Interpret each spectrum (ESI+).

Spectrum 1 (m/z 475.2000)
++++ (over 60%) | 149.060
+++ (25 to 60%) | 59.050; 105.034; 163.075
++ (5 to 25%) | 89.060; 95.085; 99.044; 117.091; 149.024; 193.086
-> Fragments: 163.075 C10H11O2+, 149.060 C9H9O2+. [M+H]+ of C25H30O9; a weak lead is O=C(OCCOCCOCCOCCOCCOC(=O)c1ccccc1)C(=O)c1ccccc1 or something close to it. It comes off at 218 s.
Candidates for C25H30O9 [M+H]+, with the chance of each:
O=C(OCCOCCOCCOCCOCCOC(=O)c1ccccc1)C(=O)c1ccccc1 (16%)
not listed (84%)

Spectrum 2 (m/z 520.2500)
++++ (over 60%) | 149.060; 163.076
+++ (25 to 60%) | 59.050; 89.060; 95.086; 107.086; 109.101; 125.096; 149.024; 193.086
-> Fragments: 163.076 C10H11O2+, 149.060 C9H9O2+. Ion formula probably C27H38NO9+. It comes off at 218 s.

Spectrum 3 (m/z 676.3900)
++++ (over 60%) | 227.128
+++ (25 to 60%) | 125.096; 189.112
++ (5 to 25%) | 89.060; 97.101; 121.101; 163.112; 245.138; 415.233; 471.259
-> Low-mass fragments fit 121.101 C9H13+, 97.101 C7H13+, 89.060 C4H9O2+. Commonly read as 89.060 (polyethylene glycol unit), though other structures fit. Formula candidates: C33H58NO13+ 0.32. It comes off at 218 s.

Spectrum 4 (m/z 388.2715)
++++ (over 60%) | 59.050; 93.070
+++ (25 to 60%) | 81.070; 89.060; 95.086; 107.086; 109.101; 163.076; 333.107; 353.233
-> Neutral losses: H2O + NH3 to 353.233. C20H38NO6+; most likely C20H34O6 as [M+NH4]+. No structure assigned. A better scan would help confirm this. It comes off at 219 s.

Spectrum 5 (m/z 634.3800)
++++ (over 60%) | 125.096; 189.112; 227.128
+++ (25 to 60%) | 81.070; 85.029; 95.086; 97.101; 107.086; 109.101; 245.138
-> Main product ions: 227.128 C12H19O4+, 125.096 C8H13O+. Ion formula probably C31H56NO12+. It comes off at 219 s.

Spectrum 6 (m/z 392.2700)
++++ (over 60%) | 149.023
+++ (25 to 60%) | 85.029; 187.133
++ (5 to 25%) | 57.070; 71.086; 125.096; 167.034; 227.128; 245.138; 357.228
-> Low-mass fragments fit 85.029 C4H5O2+, 71.086 C5H11+, 57.070 C4H9+. It comes off at 219 s.

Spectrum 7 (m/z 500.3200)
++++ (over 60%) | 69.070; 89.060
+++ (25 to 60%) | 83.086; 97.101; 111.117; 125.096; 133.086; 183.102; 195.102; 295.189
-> C26H46NO8+; most likely C26H42O8 as [M+NH4]+. No structure assigned. A better scan would help confirm this. It comes off at 220 s.

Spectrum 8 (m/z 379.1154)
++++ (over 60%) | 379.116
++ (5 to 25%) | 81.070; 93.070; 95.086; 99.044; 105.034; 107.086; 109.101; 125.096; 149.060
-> Peaks explained: 149.060 C9H9O2+, 125.096 C8H13O+, 107.086 C8H11+, 99.044 C5H7O2+, 95.086 C7H11+, 81.070 C6H9+. C20H20NaO6+; most likely C20H20O6 as [M+Na]+. No structure assigned. It comes off at 220 s.
Candidates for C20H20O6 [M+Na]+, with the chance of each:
Pluviatilol, COc1cc(C2OCC3C(c4ccc5c(c4)OCO5)OCC23)ccc1O (15%)
not listed (85%)

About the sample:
Species: Homo sapiens
Instrument: Q Exactive
Study design: Untargeted metabolomics of samples from infants, covering stool, oral, arm skin swabs and colostrum collected over the first days to two weeks of life. The design allows comparison of body sites and of collection days, with solvent blanks and standard mixes as controls.
Method: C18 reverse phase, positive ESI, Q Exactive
Material: feces
Time: day 2
Extract: ethanol-water (9:1)
